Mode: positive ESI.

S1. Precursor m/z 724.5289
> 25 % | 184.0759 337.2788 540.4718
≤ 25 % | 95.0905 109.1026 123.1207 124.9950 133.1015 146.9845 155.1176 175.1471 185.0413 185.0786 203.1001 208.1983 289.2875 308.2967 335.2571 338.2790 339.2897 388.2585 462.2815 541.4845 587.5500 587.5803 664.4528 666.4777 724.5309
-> Small ions: 133.1015 C10H13+, 109.1026 C8H13+. Retention time: 7.5 min.

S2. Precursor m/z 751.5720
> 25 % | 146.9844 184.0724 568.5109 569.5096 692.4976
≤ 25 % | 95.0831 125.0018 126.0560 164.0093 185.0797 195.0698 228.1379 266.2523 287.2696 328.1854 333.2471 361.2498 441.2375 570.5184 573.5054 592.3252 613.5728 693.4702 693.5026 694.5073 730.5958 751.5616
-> Tentative composition C41H81N2NaO6P+. Retention time: 7.6 min.

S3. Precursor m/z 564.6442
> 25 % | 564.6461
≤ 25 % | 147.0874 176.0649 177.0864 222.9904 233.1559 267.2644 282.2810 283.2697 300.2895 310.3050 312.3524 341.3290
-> Tentative composition C39H82N+. This scan alone may not settle the call. Retention time: 7.6 min.

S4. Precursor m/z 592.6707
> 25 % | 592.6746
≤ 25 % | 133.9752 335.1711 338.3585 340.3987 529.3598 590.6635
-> Composition C41H86N+; not identified further. This scan alone may not settle the call. Retention time: 7.6 min.

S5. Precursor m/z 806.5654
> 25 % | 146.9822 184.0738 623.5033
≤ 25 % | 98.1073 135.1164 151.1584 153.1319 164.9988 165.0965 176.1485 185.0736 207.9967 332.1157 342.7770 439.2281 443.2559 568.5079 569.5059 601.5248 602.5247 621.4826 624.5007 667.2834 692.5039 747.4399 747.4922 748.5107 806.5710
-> Ion C46H81NO8P+, likely [M+H]+ of C46H80NO8P; structure open. (p = 0.90). Retention time: 7.7 min.
Peak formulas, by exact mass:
- 135.1164 C10H15+
- 184.0738 C5H15NO4P+
- 443.2559 C23H40O6P+
- 692.5039 C40H71NO6P+
- 748.5107 C43H73O8P+•
- 806.5710 C46H81NO8P+ precursor

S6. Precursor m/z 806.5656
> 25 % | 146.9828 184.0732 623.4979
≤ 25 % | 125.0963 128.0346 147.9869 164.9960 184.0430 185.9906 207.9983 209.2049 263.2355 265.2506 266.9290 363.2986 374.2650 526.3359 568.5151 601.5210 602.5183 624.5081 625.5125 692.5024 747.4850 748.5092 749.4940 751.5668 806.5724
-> Ion C46H81NO8P+, likely [M+H]+ of C46H80NO8P; structure open. (p = 0.83). Retention time: 7.8 min.
Peak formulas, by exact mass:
- 164.9960 C4H6O5P+
- 184.0732 C5H15NO4P+
- 601.5210 C39H69O4+
- 602.5183 C38H68NO4+
- 806.5724 C46H81NO8P+ precursor

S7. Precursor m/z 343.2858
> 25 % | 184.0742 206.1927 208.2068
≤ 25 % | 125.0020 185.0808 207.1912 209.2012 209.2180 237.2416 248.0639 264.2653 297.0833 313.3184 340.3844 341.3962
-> Formula candidates: C21H35N4+ (52% of fragment height). Retention time: 7.8 min.

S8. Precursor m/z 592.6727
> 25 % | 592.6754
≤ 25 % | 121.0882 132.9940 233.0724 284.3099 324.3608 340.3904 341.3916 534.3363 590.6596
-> Tentative composition C41H86N+. Retention time: 7.9 min.

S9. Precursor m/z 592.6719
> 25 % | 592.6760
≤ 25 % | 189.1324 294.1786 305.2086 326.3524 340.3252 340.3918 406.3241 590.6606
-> Composition C41H86N+; not identified further. This scan alone may not settle the call. Retention time: 7.9 min.

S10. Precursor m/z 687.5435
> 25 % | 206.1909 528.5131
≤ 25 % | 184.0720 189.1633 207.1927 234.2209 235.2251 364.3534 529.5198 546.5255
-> Tentative composition C38H76N2O6P+. (p = 0.89). Retention time: 8.1 min.
Peak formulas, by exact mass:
- 206.1909 C14H24N+
- 546.5255 C36H68NO2+

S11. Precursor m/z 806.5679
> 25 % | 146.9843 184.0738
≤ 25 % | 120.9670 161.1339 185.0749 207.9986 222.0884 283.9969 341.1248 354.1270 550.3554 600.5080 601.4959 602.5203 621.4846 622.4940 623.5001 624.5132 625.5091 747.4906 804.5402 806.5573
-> Ion C46H81NO8P+, likely [M+H]+ of C46H80NO8P; structure open. (p = 0.83). Retention time: 8.3 min.
Peak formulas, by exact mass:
- 146.9843 C4H4O4P+
- 184.0738 C5H15NO4P+
- 283.9969 C10H7NO7P+
- 602.5203 C38H68NO4+
- 621.4846 C34H70O7P+

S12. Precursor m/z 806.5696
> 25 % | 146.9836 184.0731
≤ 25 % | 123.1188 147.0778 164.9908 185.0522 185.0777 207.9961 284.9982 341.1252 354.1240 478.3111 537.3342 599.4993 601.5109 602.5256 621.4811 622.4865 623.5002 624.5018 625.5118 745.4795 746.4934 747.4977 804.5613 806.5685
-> Ion C46H81NO8P+, likely [M+H]+ of C46H80NO8P; structure open. (p = 0.89). Retention time: 8.3 min.
Peak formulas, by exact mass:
- 184.0731 C5H15NO4P+
- 537.3342 C30H50O6P+
- 747.4977 C43H72O8P+

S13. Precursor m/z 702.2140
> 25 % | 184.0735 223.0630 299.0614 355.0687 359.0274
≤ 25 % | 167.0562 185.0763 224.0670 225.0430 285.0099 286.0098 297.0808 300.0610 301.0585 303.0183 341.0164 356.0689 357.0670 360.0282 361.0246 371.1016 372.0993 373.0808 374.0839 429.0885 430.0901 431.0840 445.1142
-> Reads as siloxane background ion. (p = 0.95). Retention time: 8.6 min.

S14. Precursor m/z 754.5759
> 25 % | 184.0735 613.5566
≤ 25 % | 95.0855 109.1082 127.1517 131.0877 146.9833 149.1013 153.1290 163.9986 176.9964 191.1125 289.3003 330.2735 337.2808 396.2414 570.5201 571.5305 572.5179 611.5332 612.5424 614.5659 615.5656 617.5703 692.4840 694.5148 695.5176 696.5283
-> Tentative composition C43H81NO7P+. (p = 0.70). Retention time: 8.7 min.
Peak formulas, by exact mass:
- 95.0855 C7H11+
- 184.0735 C5H15NO4P+
- 572.5179 C34H71NO3P+
- 613.5566 C41H73O3+
- 614.5659 C37H77NO3P+

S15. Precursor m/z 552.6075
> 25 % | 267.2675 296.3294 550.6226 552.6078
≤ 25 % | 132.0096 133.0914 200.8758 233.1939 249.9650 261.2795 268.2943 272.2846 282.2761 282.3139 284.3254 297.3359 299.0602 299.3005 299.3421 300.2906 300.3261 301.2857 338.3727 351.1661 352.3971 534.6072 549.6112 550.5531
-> Tentative composition C37H78NO+. This scan alone may not settle the call. Retention time: 8.8 min.

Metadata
Acquired on: maXis
Run type: blank
Title: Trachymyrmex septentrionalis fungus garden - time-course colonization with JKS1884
